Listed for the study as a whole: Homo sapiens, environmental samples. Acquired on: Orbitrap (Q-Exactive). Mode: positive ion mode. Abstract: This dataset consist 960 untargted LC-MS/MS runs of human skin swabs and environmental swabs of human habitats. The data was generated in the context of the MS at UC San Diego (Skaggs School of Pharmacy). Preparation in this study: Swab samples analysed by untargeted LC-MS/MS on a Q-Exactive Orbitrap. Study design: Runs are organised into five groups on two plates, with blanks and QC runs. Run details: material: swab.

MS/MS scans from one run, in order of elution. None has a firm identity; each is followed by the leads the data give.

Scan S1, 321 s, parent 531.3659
81.070(0.02) = C6H9+|89.060(0.03)|95.086(0.02) = C7H11+|99.044(0.02) = C5H7O2+|107.086(0.02) = C8H11+|109.102(0.02) = C8H13+|125.096(0.02)|133.086(0.02)|414.270(0.02)|415.281(0.10) = C24H40NaO4+|416.285(0.03)|457.289(0.02)|473.324(0.02) = C27H46NaO5+|531.365(1.00) = precursor
Result: Best ion formula, uncertain: C30H52NaO6+.
Possible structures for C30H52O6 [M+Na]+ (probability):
- C=C(OO)C(C)CCC1(C)C(CCC2C(C)(O)CCC3OC(C)(C)C(O)CCC32C)=C(C)CCC1O (0.14)
- siphonellinol E, C=C(C)C(CCC1(C)C(CCC2C(C)(O)CCC3OC(C)(C)C(O)CCC32C)=C(C)CCC1O)OO (0.06)
- Sipholenol i, CC1(O)CCC2C1CC(O)C1(C)OC1(CCC1C(C)(O)CCC3OC(C)(C)C(O)CCC31C)C2(C)C (0.04)
- other (0.76)

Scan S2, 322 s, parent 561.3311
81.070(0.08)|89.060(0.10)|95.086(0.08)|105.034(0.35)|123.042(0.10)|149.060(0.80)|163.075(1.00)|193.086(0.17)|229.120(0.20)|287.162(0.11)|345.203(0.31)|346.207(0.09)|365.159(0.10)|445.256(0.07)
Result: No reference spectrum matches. No formula scored well. Low-mass fragments fit 95.086 C7H11+, 89.060 C4H9O2+, 81.070 C6H9+.

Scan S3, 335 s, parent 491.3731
81.070(0.70) = C6H9+|93.070(0.63) = C7H9+|95.050(1.00) = C6H7O+|95.086(0.81) = C7H11+|105.070(0.44) = C8H9+|107.086(0.91) = C8H11+|109.101(0.98) = C8H13+|119.086(0.61) = C9H11+|121.101(0.72)|125.096(0.49)|133.101(0.60) = C10H13+|135.117(0.82) = C10H15+|147.117(0.53) = C11H15+|149.132(0.42) = C11H17+
Result: Likely formula C30H50O5 ([M+H]+, ion C30H51O5+).

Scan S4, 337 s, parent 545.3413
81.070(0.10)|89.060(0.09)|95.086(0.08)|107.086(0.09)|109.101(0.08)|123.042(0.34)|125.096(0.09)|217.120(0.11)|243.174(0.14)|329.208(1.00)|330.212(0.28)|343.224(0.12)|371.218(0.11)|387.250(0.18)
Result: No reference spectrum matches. No formula scored well. Low-mass fragments fit 109.101 C8H13+, 107.086 C8H11+, 95.086 C7H11+, 89.060 C4H9O2+, 81.070 C6H9+.

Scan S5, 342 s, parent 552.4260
81.070(0.10) = C6H9+|83.050(0.07) = C5H7O+|85.102(0.10) = C6H13+|87.045(1.00) = C4H7O2+|89.060(0.32)|93.070(0.07) = C7H9+|95.086(0.10) = C7H11+|107.086(0.11) = C8H11+|109.101(0.10) = C8H13+|125.096(0.09)|133.087(0.16)|133.103(0.06)|143.107(0.07) = C8H15O2+|177.112(0.06)
Result: Best ion formula, uncertain: C32H58NO6+.

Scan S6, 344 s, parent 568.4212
81.070(0.16) = C6H9+|85.102(0.19) = C6H13+|87.045(0.20) = C4H7O2+|89.060(1.00)|95.086(0.10) = C7H11+|107.086(0.10) = C8H11+|117.091(0.11) = C6H13O2+|133.086(0.60)|177.112(0.18)|269.247(0.80) = C17H33O2+|270.251(0.17)|443.334(0.24)|487.361(0.07)|488.363(0.15)
Result: Best ion formula, uncertain: C32H58NO7+.

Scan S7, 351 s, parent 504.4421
81.070(0.77) = C6H9+|93.070(0.45) = C7H9+|95.086(0.87) = C7H11+|105.070(0.30) = C8H9+|107.086(0.70) = C8H11+|109.101(1.00) = C8H13+|119.086(0.43) = C9H11+|121.101(0.57)|123.117(0.39) = C9H15+|133.101(0.41) = C10H13+|135.117(0.54) = C10H15+|147.117(0.40) = C11H15+|149.132(0.46) = C11H17+|159.117(0.28) = C12H15+
Result: Likely formula C32H54O3 ([M+NH4]+, ion C32H58NO3+).

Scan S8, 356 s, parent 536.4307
81.070(0.33) = C6H9+|85.102(0.14) = C6H13+|87.045(0.34) = C4H7O2+|89.060(0.62)|95.086(0.19) = C7H11+|103.039(0.15) = C4H7O3+|107.086(0.23) = C8H11+|109.102(0.14) = C8H13+|123.081(0.16)|125.098(0.16)|133.086(0.34)|177.112(0.14)|413.323(1.00)|457.349(0.25)
Result: Likely formula C32H54O5 ([M+NH4]+, ion C32H58NO5+). A better scan would help confirm this.

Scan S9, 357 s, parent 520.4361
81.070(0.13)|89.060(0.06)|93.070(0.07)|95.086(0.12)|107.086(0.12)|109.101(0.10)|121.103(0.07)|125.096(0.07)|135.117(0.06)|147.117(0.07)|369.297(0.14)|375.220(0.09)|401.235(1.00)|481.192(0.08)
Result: Best ion formula, uncertain: C32H58NO4+. Much of the strong signal is not assigned to this ion.

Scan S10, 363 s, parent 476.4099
81.070(0.95) = C6H9+|89.060(0.75)|93.070(0.39) = C7H9+|95.086(0.83) = C7H11+|107.086(0.63) = C8H11+|109.101(0.96) = C8H13+|121.101(0.51)|123.117(0.37) = C9H15+|133.086(0.48)|135.117(0.38) = C10H15+|149.132(0.48) = C11H17+|311.294(1.00) = C20H39O2+|347.177(0.48)|397.349(0.40)
Result: Likely formula C30H50O3 ([M+NH4]+, ion C30H54NO3+).

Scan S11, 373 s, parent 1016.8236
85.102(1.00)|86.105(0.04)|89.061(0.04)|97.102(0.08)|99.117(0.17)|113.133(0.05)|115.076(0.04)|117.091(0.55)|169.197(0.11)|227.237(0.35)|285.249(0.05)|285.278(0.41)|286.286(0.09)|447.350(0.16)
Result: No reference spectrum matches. No formula scored well. Low-mass fragments fit 117.091 C6H13O2+, 99.117 C7H15+, 85.102 C6H13+.

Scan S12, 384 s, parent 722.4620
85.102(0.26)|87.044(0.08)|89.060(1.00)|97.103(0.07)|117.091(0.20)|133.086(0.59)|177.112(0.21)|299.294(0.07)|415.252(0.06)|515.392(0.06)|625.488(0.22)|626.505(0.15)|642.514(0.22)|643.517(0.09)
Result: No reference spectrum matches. No formula scored well. Low-mass fragments fit 133.086 C6H13O3+, 117.091 C6H13O2+, 89.060 C4H9O2+, 87.044 C4H7O2+, 85.102 C6H13+. Commonly read as 133.086 (polyethylene glycol unit), 89.060 (polyethylene glycol unit), though other structures fit.

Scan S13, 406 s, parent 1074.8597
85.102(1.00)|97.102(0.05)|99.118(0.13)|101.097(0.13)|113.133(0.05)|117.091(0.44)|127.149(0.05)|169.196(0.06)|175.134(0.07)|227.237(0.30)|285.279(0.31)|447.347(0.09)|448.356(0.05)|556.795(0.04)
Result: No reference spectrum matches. No formula scored well. Low-mass fragments fit 117.091 C6H13O2+, 85.102 C6H13+.

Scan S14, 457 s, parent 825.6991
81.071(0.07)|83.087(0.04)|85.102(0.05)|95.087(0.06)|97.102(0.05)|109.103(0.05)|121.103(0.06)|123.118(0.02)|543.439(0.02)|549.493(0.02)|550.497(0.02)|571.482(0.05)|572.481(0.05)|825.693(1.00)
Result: Best ion formula, uncertain: C53H93O6+. A better scan would help confirm this.

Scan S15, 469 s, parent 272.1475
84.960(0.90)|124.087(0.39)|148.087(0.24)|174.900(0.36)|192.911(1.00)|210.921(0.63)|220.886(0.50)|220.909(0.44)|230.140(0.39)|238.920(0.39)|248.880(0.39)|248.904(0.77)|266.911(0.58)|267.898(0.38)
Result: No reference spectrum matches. No formula scored well. Low-mass fragments fit 148.087 C8H10N3+, 124.087 C6H10N3+.
